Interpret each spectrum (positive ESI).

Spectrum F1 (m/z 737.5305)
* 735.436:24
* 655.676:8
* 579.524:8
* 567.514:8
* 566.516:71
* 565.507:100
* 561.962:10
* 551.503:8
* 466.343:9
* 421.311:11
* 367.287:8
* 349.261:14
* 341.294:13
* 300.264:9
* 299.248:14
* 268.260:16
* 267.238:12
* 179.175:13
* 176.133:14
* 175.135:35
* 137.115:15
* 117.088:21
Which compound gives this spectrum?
Tentative composition C39H78O10P+. Retention 8.6 min.
Peak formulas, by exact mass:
551.503 C35H67O4+
421.311 C22H45O7+
367.287 C22H39O4+

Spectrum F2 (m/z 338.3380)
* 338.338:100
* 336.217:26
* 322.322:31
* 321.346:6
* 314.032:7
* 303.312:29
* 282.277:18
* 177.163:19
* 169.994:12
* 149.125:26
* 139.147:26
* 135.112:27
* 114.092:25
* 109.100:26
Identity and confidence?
Tentative composition C22H44NO+. This scan alone may not settle the call. Retention 8.9 min.
Peak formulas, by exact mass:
338.338 C22H44NO+ precursor
282.277 C18H36NO+
177.163 C13H21+
139.147 C10H19+
114.092 C6H12NO+
109.100 C8H13+

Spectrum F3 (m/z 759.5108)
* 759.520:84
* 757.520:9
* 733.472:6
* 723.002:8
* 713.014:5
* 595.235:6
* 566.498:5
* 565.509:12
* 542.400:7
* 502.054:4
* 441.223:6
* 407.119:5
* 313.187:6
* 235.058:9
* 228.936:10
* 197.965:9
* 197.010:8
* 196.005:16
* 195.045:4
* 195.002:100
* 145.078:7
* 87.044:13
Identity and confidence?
Tentative composition C39H77NaO10P+. Retention 9.4 min.
Peak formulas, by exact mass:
759.520 C39H77NaO10P+ precursor
195.045 C13H7O2+
87.044 C4H7O2+

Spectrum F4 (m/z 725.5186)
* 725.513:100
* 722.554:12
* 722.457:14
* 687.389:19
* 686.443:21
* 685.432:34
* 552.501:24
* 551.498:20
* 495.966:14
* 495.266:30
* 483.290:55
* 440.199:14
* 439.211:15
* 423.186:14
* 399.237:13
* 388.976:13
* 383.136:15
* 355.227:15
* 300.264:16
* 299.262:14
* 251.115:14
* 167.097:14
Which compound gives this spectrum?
Tentative composition C38H76O10P+. The selected precursor is its M+2 isotope peak. Retention 9.5 min.

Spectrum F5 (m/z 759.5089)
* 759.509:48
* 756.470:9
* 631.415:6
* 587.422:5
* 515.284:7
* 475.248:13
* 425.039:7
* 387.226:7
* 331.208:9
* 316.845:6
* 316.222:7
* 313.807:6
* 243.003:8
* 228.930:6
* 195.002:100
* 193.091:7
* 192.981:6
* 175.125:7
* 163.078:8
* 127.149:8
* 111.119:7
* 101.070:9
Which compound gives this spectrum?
Likely formula C39H77O10P ([M+Na]+, ion C39H77NaO10P+). This scan alone may not settle the call. Retention 9.8 min.
Peak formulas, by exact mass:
759.509 C39H77NaO10P+ precursor
195.002 C3H9NaO6P+
127.149 C9H19+

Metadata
Organism: Staphylococcus aureus
MS platform: maXis
Sample: clinical group: atopic dermatitis; material: bacterial isolate extract; extract: ethyl acetate/methanol 50/50, SPE Oasis HLB
Title: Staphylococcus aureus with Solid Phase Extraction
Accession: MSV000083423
